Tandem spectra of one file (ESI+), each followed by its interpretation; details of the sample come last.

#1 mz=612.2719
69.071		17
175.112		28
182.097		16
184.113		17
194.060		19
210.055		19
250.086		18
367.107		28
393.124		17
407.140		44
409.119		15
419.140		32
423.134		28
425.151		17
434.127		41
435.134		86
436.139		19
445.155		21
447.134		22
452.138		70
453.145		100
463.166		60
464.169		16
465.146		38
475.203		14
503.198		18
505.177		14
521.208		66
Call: No confident formula. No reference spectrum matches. Retention 42.7 min.

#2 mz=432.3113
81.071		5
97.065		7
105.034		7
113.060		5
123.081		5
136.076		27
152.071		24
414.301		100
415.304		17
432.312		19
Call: Fragments with one fitting formula: 152.071 C8H10NO2+, 136.076 C8H10NO+, 97.065 C6H9O+. Commonly read as 136.076 (tyrosine immonium), though other structures fit. No confident formula. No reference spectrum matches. Retention 42.7 min.

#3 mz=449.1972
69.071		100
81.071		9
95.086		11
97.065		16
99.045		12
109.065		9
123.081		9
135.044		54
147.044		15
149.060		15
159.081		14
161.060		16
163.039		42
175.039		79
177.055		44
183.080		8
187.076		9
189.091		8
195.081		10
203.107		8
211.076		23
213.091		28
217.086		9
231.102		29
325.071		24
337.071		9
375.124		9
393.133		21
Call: Fragments with one fitting formula: 159.081 C11H11O+, 123.081 C8H11O+, 109.065 C7H9O+, 99.045 C5H7O2+, 97.065 C6H9O+, 95.086 C7H11+. No confident formula. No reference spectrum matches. Retention 42.8 min.

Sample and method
Organism or sample type: Aspergillus terreus
Mass spectrometer: Q Exactive
Study: FAC-MS A terreus
